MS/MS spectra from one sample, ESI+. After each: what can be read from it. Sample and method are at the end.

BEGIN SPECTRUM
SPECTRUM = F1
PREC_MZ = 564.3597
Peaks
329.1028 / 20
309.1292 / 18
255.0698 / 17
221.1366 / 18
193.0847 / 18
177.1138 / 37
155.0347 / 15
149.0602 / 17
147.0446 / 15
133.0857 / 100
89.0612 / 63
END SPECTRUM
[M+NH4]+ of C24H50O13, probably dodecaethylene glycol, OCCOCCOCCOCCOCCOCCOCCOCCOCCOCCOCCOCCO. Retention time: 3.4 min.

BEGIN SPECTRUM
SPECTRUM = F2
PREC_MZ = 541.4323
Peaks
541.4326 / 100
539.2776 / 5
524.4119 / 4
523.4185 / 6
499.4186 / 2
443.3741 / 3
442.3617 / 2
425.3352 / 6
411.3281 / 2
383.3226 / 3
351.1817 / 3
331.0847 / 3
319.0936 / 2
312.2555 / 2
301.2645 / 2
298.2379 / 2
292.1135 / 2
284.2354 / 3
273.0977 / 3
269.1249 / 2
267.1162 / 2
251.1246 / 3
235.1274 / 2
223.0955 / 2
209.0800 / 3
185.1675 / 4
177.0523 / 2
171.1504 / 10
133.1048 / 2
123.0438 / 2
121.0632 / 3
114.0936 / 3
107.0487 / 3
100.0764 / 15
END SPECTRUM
Small ions: 171.1504 C9H19N2O+, 100.0764 C5H10NO+. No confident formula. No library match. Retention time: 4.4 min.

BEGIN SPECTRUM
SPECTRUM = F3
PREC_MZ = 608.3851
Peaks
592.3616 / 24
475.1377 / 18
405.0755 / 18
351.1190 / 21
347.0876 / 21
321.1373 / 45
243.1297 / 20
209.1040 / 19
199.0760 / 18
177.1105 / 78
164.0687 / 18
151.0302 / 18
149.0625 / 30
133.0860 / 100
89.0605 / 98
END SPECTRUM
[M+NH4]+ of C26H54O14, probably HO-PEG13-OH, OCCOCCOCCOCCOCCOCCOCCOCCOCCOCCOCCOCCOCCO. Retention time: 3.5 min.

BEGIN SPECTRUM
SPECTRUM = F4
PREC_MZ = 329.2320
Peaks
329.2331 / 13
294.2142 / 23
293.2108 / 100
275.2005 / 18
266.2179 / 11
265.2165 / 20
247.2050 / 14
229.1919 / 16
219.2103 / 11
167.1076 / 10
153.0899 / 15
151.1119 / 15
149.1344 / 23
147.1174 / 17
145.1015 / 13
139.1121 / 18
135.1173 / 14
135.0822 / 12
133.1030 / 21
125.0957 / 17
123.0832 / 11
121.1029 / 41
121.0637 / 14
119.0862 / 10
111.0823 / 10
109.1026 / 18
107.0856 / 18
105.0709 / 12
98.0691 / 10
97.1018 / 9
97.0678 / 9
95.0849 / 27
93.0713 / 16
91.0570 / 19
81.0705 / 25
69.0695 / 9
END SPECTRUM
Losses from the precursor: 2 H2O to 293.2108, 3 H2O to 275.2005, CH2O2 + H2O to 265.2165. Small ions: 147.1174 C11H15+, 145.1015 C11H13+, 135.1173 C10H15+, 119.0862 C9H11+, 107.0856 C8H11+, 105.0709 C8H9+, 97.1018 C7H13+, 81.0705 C6H9+, 69.0695 C5H9+. No confident formula. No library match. Retention time: 5.4 min.

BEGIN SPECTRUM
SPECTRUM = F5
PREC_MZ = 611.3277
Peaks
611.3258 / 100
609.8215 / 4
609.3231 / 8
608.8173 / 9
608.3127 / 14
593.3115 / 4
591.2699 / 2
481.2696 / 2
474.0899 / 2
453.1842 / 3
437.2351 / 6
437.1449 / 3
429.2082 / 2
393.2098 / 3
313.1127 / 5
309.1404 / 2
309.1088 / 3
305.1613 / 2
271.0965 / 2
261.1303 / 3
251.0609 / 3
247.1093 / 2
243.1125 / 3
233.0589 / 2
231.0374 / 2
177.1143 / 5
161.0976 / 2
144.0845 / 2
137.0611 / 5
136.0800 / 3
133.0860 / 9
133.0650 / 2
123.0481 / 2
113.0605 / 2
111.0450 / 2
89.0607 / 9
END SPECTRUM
Small ions: 113.0605 C6H9O2+, 111.0450 C6H7O2+, 89.0607 C4H9O2+. Commonly read as 89.0607 (polyethylene glycol unit), though other structures fit. No confident formula. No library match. Retention time: 3.9 min.

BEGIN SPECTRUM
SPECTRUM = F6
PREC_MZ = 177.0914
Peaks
144.0569 / 5
134.0683 / 15
133.0657 / 100 [C9H9O+ loss of C2H4O]
132.0519 / 7
131.0487 / 12 [C9H7O+ loss of C2H6O]
128.0650 / 4
121.0660 / 4 [C8H9O+ loss of C3H4O]
115.0545 / 22 [C9H7+ loss of C2H6O2]
109.0230 / 8
108.0511 / 6
107.0499 / 73 [C7H7O+ loss of C4H6O]
106.0749 / 11
105.0708 / 96 [C8H9+ loss of C3H4O2]
104.0600 / 5
103.0557 / 25
97.9895 / 6
91.0533 / 6
79.0562 / 21
77.0355 / 6
END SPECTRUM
Ion formula probably C11H13O2+. This spectrum alone may not be enough to confirm it. (p = 0.68). Retention time: 3.8 min.

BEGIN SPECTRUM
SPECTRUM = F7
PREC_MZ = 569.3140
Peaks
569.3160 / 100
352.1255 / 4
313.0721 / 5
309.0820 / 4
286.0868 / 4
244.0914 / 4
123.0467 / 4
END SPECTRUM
Ion formula probably C24H50NaO13+. This ion alone may not settle the call. Retention time: 3.4 min.

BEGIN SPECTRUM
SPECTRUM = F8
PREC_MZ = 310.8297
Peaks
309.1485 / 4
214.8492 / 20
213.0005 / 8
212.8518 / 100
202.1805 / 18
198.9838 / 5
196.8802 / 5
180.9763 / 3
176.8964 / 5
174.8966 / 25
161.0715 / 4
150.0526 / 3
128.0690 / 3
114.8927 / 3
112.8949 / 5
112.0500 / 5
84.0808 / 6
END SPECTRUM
Likely inorganic or metal-containing ion. (p = 0.80). Retention time: 0.2 min.

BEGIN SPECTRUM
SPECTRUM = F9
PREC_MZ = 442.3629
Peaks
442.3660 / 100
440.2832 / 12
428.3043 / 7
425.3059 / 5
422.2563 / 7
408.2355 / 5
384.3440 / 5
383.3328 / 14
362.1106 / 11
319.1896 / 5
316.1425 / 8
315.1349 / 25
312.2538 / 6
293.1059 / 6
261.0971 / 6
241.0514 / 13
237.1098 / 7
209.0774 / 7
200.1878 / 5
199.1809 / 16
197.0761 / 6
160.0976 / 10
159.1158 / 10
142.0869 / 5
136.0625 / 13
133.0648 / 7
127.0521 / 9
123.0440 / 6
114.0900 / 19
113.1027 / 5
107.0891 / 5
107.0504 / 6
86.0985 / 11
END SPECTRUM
Small ions: 160.0976 C7H14NO3+, 142.0869 C7H12NO2+. No confident formula. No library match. Retention time: 4.3 min.

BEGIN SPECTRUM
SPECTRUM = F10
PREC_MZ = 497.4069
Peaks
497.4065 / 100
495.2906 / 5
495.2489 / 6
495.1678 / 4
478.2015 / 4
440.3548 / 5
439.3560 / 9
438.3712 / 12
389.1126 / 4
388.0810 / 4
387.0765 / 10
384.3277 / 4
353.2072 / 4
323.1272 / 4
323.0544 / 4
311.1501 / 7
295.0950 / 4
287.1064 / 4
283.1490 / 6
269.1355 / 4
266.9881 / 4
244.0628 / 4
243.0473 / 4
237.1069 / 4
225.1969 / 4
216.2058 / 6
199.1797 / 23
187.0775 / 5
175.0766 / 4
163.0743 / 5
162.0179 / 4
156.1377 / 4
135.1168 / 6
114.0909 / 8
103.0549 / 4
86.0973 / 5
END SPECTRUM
Small ions: 135.1168 C10H15+, 103.0549 C8H7+, 86.0973 C5H12N+. Commonly read as 86.0973 (leucine or isoleucine immonium), though other structures fit. No confident formula. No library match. Retention time: 3.8 min.

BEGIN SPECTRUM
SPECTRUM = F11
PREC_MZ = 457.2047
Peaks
455.2343 / 20
329.1609 / 12 [C16H25O7+]
327.1400 / 12
325.1588 / 13
311.1461 / 9 [C14H24NaO6+]
295.1538 / 26 [C14H24NaO5+]
283.1156 / 11 [C12H20NaO6+]
269.1372 / 18 [C12H22NaO5+]
267.1190 / 23
265.1037 / 9
255.1224 / 23
251.1276 / 13 [C14H19O4+]
251.0891 / 17 [C11H16NaO5+]
249.1096 / 13 [C12H18NaO4+]
239.0913 / 12 [C12H15O5+]
238.1126 / 9
237.1104 / 30
235.1315 / 14 [C12H20NaO3+]
223.0962 / 12 [C12H15O4+]
209.0789 / 35 [C9H14NaO4+]
197.0796 / 26 [C8H14NaO4+]
195.0984 / 32
193.0837 / 18 [C9H14NaO3+]
183.0629 / 29 [C7H12NaO4+]
181.0845 / 37 [C8H14NaO3+]
179.1052 / 11 [C9H16NaO2+]
179.0674 / 20
177.0896 / 9 [C9H14NaO2+]
165.0529 / 13 [C7H10NaO3+]
164.0815 / 16
151.0744 / 9 [C7H12NaO2+]
138.0653 / 10
137.0573 / 40 [C6H10NaO2+]
124.0459 / 9
123.0422 / 100
121.0621 / 27 [C6H10NaO+]
END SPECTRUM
C20H34NaO10+; most likely C20H34O10 as [M+Na]+. No structure assigned. A better scan would help confirm this. (p = 0.80). Retention time: 10.3 min.

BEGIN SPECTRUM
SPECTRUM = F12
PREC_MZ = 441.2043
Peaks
315.1371 / 5
265.1551 / 8 [C14H21N2O3+ from *NCCCCNC(=O)C=Cc1ccc(O)c(OC)c1]
258.1690 / 4
178.0601 / 13
177.0555 / 100 [C10H9O3+ feruloyl acylium]
160.0973 / 9 [C7H14NO3+]
145.0288 / 27 [C9H5O2+]
142.0876 / 6 [C7H12NO2+]
END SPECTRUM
[M+H]+ of C24H28N2O6, probably Diferuloyl putrescine, COc1cc(C=CC(=O)NCCCCNC(=O)C=Cc2ccc(O)c(OC)c2)ccc1O. Class: Cinnamic acids and derivatives. (p = 0.80). Retention time: 4.1 min.
Chance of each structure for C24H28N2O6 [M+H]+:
Diferuloyl putrescine, COc1cc(C=CC(=O)NCCCCNC(=O)C=Cc2ccc(O)c(OC)c2)ccc1O: 80%
other: 20%

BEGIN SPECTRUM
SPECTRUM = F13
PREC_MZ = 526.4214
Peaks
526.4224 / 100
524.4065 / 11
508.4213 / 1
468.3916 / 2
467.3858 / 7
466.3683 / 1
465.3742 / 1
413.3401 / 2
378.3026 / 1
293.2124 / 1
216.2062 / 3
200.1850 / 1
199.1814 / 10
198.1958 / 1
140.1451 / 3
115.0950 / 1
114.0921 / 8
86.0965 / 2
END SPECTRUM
Small ions: 114.0921 C6H12NO+, 86.0965 C5H12N+. Commonly read as 86.0965 (leucine or isoleucine immonium), though other structures fit. Candidate ion formulas, none certain: C29H56N3O5+ 0.12. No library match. Retention time: 4.5 min.

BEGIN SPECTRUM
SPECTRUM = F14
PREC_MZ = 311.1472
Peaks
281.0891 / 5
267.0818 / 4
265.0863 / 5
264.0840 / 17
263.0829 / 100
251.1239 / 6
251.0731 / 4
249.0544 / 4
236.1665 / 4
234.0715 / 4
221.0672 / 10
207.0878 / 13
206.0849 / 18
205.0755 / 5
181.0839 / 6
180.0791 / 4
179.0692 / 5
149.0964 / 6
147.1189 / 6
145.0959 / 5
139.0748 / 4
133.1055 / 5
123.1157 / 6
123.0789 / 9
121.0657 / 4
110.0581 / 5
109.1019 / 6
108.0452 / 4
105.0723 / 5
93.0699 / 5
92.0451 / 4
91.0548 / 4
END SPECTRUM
Ion formula probably C14H24NaO6+. This spectrum alone may not be enough to confirm it. Much of the strong signal is not assigned to this ion. Retention time: 4.1 min.

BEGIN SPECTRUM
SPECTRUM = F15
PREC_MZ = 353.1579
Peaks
353.1581 / 100 [precursor]
351.2224 / 7
351.1738 / 6
293.1401 / 12 [C16H21O5+ loss of H5NaO2]
269.1040 / 6 [C13H17O6+ loss of C3H9NaO]
237.1082 / 7
223.0939 / 8 [C10H16NaO4+]
209.0785 / 6 [C9H14NaO4+]
185.1327 / 5 [C14H17+]
179.1069 / 8 [C11H15O2+]
167.0324 / 5 [C6H8NaO4+]
163.0738 / 6 [C8H12NaO2+]
157.0284 / 6
123.0804 / 5 [C8H11O+]
123.0433 / 6
95.0891 / 8
END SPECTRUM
Ion formula probably C16H26NaO7+. (p = 0.65). Retention time: 5.1 min.

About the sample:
Organism: Rhinoceros unicornis
Instrument: maXis
Study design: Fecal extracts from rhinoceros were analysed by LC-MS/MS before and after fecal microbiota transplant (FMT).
Sample metadata: method: maXis C18 UHPLC positive; material: feces; extract: methanol
Study: SD Zoo - Rhino FMT - Maxis
Keywords: Rhino, fecal
MassIVE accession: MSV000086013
